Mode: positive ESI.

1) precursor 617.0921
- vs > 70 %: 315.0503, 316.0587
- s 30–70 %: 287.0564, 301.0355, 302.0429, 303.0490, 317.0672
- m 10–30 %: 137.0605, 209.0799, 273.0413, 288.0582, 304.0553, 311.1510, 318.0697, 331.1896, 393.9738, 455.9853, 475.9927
C31H21O14+; most likely C31H20O14 as [M+H]+. No structure assigned. Confidence 0.83. RT = 5.2 min.
Peak assignments: 137.0605 C8H9O2+ | 273.0413 C14H9O6+ | 287.0564 C15H11O6+ | 301.0355 C15H9O7+ | 302.0429 C15H10O7+• | 315.0503 C16H11O7+ | 316.0587 C16H12O7+• | 317.0672 C16H13O7+
Candidates for C31H20O14 [M+H]+, with the chance of each: 0.18 O=c1c(O)c(-c2ccc(O)c(OCOc3cc(-c4oc5cc(O)cc(O)c5c(=O)c4O)ccc3O)c2)oc2cc(O)cc(O)c12 | 0.04 COc1cc(-c2oc3cc(O)cc(O)c3c(=O)c2O)ccc1OOc1ccc(-c2oc3cc(O)cc(O)c3c(=O)c2O)cc1O (in silico) | 0.78 other

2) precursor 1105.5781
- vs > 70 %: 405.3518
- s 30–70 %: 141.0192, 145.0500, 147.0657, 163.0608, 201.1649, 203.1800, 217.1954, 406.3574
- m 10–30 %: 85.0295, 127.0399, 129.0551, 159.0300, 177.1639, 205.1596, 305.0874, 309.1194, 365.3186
C54H89O23+; most likely C54H88O23 as [M+H]+. No structure assigned. Likely class: Prenol lipids. Confidence 0.92. RT = 4.9 min.
Peak assignments: 85.0295 C4H5O2+ | 127.0399 C6H7O3+ | 129.0551 C6H9O3+ | 141.0192 C6H5O4+ | 145.0500 C6H9O4+ | 147.0657 C6H11O4+ | 159.0300 C6H7O5+ | 163.0608 C6H11O5+ | 177.1639 C13H21+ | 201.1649 C15H21+ | 203.1800 C15H23+ | 205.1596 C14H21O+ | 217.1954 C16H25+ | 305.0874 C12H17O9+ | 309.1194 C12H21O9+ | 405.3518 C30H45+
Candidates for C54H88O23 [M+H]+, with the chance of each: 0.08 Primulasaponin, CC1OC(OC2C(OC3C(O)C(C(=O)O)OC(OC4CCC5(C)C(CCC6(C)C5CCC57OCC8(CCC(C)(C)CC85)C(O)CC67C)C4(C)C)C3OC3OC(CO)C(O)C(O)C3O)OC(CO)C(O)C2O)C(O)C(O)C1O | 0.03 CC1OC(OC2C(OC3C(OC4CCC5(C)C(CCC6(C)C5CCC57OCC8(CCC(C)(C)CC85)C(O)CC67C)C4(C)C)OC(C(=O)O)C(O)C3OC3OC(CO)C(O)C(O)C3O)OC(CO)C(O)C2O)C(O)C(O)C1O | 0.89 other

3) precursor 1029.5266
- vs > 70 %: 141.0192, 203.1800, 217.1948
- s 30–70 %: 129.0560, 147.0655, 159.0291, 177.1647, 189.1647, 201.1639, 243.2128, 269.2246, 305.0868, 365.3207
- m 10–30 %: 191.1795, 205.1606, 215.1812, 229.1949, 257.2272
Likely 3-(4'O-Malonyl)Rha(1-2)Gal(1-2)GluA-Soyasaponenol B( NMR), CC1OC(OC2C(OC3C(OC4CCC5(C)C(CCC6(C)C5CC=C5C7CC(C)(C)CC(O)C7(C)CCC56C)C4(C)CO)OC(C(=O)O)C(O)C3O)OC(CO)C(O)C2O)C(O)C(O)C1OC(=O)CC(=O)O or a close isomer (C51H80O21, [M+H]+). Confidence 0.76. RT = 5.1 min.
Peak assignments: 129.0560 C6H9O3+ | 141.0192 C6H5O4+ | 147.0655 C6H11O4+ | 159.0291 C6H7O5+ | 177.1647 C13H21+ | 189.1647 C14H21+ | 191.1795 C14H23+ | 201.1639 C15H21+ | 203.1800 C15H23+ | 205.1606 C14H21O+ | 215.1812 C16H23+ | 243.2128 C18H27+ | 257.2272 C19H29+ | 305.0868 C12H17O9+ | 365.3207 C27H41+
Candidates for C51H80O21 [M+H]+, with the chance of each: 0.24 3-(4'O-Malonyl)Rha(1-2)Gal(1-2)GluA-Soyasaponenol B( NMR), CC1OC(OC2C(OC3C(OC4CCC5(C)C(CCC6(C)C5CC=C5C7CC(C)(C)CC(O)C7(C)CCC56C)C4(C)CO)OC(C(=O)O)C(O)C3O)OC(CO)C(O)C2O)C(O)C(O)C1OC(=O)CC(=O)O | 0.17 Pisumsaponin I, CC1OC(OC2C(OC3C(OC4CCC5(C)C(CCC6(C)C5CC=C5C7CC(C)(C)CC(OC(=O)CC(=O)O)C7(C)CCC56C)C4(C)CO)OC(C(=O)O)C(O)C3O)OC(CO)C(O)C2O)C(O)C(O)C1O | 0.59 other

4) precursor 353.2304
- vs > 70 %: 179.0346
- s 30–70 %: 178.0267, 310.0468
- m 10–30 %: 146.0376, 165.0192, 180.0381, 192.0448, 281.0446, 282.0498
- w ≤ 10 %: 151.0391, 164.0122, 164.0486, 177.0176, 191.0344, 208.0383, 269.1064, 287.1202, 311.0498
Best ion formula, uncertain: C18H34NaO5+. The call may need more than this one scan. RT = 4.7 min

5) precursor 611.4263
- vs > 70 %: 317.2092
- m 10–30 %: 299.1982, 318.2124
Best ion formula, uncertain: C36H60NaO6+. Confidence 0.72. RT = 6.2 min.
Peak assignments: 299.1982 C18H28NaO2+ | 317.2092 C18H30NaO3+

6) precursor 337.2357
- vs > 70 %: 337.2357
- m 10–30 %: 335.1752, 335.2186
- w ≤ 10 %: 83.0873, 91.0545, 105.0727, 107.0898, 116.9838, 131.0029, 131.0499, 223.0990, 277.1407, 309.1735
Best ion formula, uncertain: C18H34NaO4+. A better scan would help confirm this. RT = 5.8 min

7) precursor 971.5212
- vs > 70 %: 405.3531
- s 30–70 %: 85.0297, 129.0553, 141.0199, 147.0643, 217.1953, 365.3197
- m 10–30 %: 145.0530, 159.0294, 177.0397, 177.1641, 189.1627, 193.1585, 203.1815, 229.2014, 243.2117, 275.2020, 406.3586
Best ion formula, uncertain: C49H79O19+. Confidence 0.80. RT = 5.9 min.
Peak assignments: 85.0297 C4H5O2+ | 129.0553 C6H9O3+ | 141.0199 C6H5O4+ | 159.0294 C6H7O5+ | 177.0397 C6H9O6+ | 177.1641 C13H21+ | 203.1815 C15H23+ | 217.1953 C16H25+ | 243.2117 C18H27+ | 275.2020 C18H27O2+ | 405.3531 C30H45+

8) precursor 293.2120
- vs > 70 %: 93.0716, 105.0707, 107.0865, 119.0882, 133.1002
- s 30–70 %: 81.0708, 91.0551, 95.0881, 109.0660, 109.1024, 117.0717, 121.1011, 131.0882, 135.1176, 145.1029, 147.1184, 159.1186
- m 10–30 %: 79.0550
C18H29O3+; most likely C18H28O3 as [M+H]+. No structure assigned. Confidence 0.74. RT = 6.3 min.
Peak assignments: 79.0550 C6H7+ | 81.0708 C6H9+ | 91.0551 C7H7+ | 105.0707 C8H9+ | 107.0865 C8H11+ | 109.0660 C7H9O+ | 109.1024 C8H13+ | 121.1011 C9H13+ | 135.1176 C10H15+ | 145.1029 C11H13+ | 147.1184 C11H15+ | 159.1186 C12H15+

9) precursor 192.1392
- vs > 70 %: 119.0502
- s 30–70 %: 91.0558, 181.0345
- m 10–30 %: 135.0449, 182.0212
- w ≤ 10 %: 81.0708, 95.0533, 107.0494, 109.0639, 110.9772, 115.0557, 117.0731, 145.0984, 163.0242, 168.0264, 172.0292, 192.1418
Composition C12H18NO+; not identified further. A better scan would help confirm this. Confidence 0.98. RT = 4.8 min.
Peak assignments: 81.0708 C6H9+ | 107.0494 C7H7O+ | 115.0557 C9H7+ | 119.0502 C8H7O+

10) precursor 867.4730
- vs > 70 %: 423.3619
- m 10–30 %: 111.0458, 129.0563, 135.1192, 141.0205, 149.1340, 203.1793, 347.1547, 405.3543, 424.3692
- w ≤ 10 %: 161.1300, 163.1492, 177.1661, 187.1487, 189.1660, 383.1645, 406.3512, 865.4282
Small ions: 163.1492 C12H19+, 149.1340 C11H17+, 129.0563 C6H9O3+. No formula scored well. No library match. RT = 5.1 min

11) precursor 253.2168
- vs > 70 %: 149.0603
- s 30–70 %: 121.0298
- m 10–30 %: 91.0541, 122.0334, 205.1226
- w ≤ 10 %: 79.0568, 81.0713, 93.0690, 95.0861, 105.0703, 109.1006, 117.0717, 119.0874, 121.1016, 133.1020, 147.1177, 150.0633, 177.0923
Small ions: 95.0861 C7H11+. No formula scored well. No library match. RT = 4.8 min

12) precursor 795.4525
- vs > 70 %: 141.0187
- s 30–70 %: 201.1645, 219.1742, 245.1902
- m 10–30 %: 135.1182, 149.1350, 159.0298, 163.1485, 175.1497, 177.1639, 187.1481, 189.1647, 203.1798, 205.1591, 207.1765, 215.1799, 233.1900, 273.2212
Likely Zingibroside R1, CC1(C)CCC2(C(=O)O)CCC3(C)C(=CCC4C5(C)CCC(OC6OC(C(=O)O)C(O)C(O)C6OC6OC(CO)C(O)C(O)C6O)C(C)(C)C5CCC43C)C2C1 or a close isomer (C42H66O14, [M+H]+). Confidence 0.73. RT = 5.6 min.
Peak assignments: 135.1182 C10H15+ | 141.0187 C6H5O4+ | 159.0298 C6H7O5+ | 163.1485 C12H19+ | 175.1497 C13H19+ | 177.1639 C13H21+ | 187.1481 C14H19+ | 189.1647 C14H21+ | 201.1645 C15H21+ | 203.1798 C15H23+ | 205.1591 C14H21O+ | 207.1765 C14H23O+ | 215.1799 C16H23+ | 233.1900 C16H25O+ | 245.1902 C17H25O+ | 273.2212 C19H29O+

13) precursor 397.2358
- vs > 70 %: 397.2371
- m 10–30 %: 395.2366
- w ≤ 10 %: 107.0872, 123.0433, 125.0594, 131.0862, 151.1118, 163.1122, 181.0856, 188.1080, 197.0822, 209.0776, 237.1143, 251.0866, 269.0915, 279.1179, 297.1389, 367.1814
Composition C23H34NaO4+; not identified further. This ion alone may not settle the call. RT = 4.9 min

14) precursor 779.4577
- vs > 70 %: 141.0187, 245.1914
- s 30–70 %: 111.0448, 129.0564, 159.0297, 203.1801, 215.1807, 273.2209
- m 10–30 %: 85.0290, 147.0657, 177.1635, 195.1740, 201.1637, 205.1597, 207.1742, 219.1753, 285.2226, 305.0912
Best ion formula, uncertain: C42H67O13+. Confidence 0.89. RT = 5.5 min.
Peak assignments: 85.0290 C4H5O2+ | 111.0448 C6H7O2+ | 141.0187 C6H5O4+ | 147.0657 C6H11O4+ | 159.0297 C6H7O5+ | 201.1637 C15H21+ | 203.1801 C15H23+ | 205.1597 C14H21O+ | 215.1807 C16H23+ | 219.1753 C15H23O+ | 245.1914 C17H25O+ | 285.2226 C20H29O+

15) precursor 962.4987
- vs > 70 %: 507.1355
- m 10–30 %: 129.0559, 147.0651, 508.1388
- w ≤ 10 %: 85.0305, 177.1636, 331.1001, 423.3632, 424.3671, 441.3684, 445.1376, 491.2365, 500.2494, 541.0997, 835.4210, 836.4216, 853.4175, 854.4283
Best ion formula, uncertain: C46H76NO20+. Confidence 0.56. RT = 5.3 min.
Peak assignments: 129.0559 C6H9O3+ | 147.0651 C6H11O4+ | 331.1001 C21H15O4+ | 423.3632 C30H47O+ | 445.1376 C19H25O12+ | 491.2365 C19H39O14+ | 507.1355 C20H27O15+

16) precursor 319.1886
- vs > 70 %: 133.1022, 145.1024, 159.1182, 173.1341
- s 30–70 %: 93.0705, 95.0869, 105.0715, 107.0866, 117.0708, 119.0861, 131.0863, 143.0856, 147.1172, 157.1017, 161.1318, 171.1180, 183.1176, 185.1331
Best ion formula, uncertain: C17H28NaO4+. Confidence 0.54. RT = 5.8 min.
Peak assignments: 93.0705 C7H9+ | 95.0869 C7H11+ | 107.0866 C8H11+ | 117.0708 C9H9+ | 119.0861 C9H11+ | 131.0863 C10H11+ | 133.1022 C10H13+ | 143.0856 C11H11+ | 145.1024 C11H13+ | 147.1172 C11H15+ | 157.1017 C12H13+ | 159.1182 C12H15+ | 171.1180 C13H15+ | 173.1341 C13H17+ | 183.1176 C14H15+ | 185.1331 C14H17+

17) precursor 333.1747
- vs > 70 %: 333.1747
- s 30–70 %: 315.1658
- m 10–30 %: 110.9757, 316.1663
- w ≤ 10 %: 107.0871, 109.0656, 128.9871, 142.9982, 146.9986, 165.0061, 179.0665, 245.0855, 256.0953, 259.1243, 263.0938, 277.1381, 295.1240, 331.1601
Neutral losses: H2O to 315.1658. Small ions: 107.0871 C8H11+. No formula scored well. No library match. RT = 6.2 min

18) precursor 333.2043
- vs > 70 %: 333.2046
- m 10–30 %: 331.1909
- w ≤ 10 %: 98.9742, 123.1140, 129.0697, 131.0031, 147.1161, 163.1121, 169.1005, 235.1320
Best ion formula, uncertain: C18H30NaO4+. Confidence 0.55. RT = 5.6 min.
Peak assignments: 129.0697 C10H9+ | 163.1121 C11H15O+ | 235.1320 C12H20NaO3+ | 333.2046 precursor

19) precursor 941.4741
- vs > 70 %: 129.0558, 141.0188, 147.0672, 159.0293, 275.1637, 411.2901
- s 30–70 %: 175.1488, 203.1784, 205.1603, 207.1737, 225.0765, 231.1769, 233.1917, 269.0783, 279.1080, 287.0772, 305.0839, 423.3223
Best ion formula, uncertain: C47H73O19+. RT = 4.8 min

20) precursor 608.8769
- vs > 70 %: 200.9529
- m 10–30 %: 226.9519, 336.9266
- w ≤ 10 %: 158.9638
Likely inorganic or metal-containing ion. Confidence 0.80. RT = 12.2 min

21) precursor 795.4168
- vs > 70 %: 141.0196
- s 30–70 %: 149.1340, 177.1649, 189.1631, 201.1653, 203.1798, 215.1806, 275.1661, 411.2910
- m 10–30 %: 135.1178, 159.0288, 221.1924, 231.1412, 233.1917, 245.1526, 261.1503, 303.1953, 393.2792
Best ion formula, uncertain: C41H63O15+. Confidence 0.56. RT = 4.8 min.
Peak assignments: 135.1178 C10H15+ | 141.0196 C6H5O4+ | 149.1340 C11H17+ | 159.0288 C6H7O5+ | 177.1649 C13H21+ | 201.1653 C15H21+ | 203.1798 C15H23+ | 215.1806 C16H23+ | 221.1924 C15H25O+ | 233.1917 C16H25O+ | 261.1503 C16H21O3+ | 275.1661 C17H23O3+ | 393.2792 C27H37O2+ | 411.2910 C27H39O3+
Candidates for C41H62O15 [M+H]+, with the chance of each: 0.09 CC1C(OC2OC(C(=O)O)C(O)C(O)C2OC2OC(C(=O)O)C(O)C(O)C2O)CCC2(C)C1CCC1(C)C2CC=C2C3CC(C)(C(=O)O)CCC3(C)CCC21C | 0.08 Betavulgaroside IV, CC1(C)CCC2(C(=O)O)CCC3(C)C(=CCC4C5(C)CCC(OC6OC(C(=O)O)C(O)C(OC(OCC(=O)O)C(O)C(=O)O)C6O)C(C)(C)C5CCC43C)C2C1 | 0.04 C=C1CCC2(C(=O)OC3OC(CO)C(O)C(O)C3O)CCC3(C)C(=CCC4C5(C)CCC(OC6OC(C(=O)O)C(O)C(O)C6O)C(C)(CO)C5CCC43C)C2C1 | 0.79 other

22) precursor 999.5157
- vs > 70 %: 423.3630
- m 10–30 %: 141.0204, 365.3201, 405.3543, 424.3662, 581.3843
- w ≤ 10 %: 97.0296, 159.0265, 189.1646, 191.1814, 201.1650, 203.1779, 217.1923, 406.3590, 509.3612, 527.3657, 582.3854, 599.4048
C50H79O20+; most likely C50H78O20 as [M+H]+. No structure assigned. Likely class: Prenol lipids. Confidence 0.79. RT = 5.1 min.
Peak assignments: 97.0296 C5H5O2+ | 189.1646 C14H21+ | 191.1814 C14H23+ | 201.1650 C15H21+ | 365.3201 C27H41+ | 405.3543 C30H45+ | 423.3630 C30H47O+ | 581.3843 C36H53O6+ | 599.4048 C29H59O12+

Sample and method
Organism: Ceratotherium simum simum
Acquired on: maXis
Study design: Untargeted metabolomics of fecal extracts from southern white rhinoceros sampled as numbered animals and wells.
Material: feces
Extract: methanol
Method: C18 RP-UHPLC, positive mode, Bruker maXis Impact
Data set: SD Zoo - TheWilds - Maxis
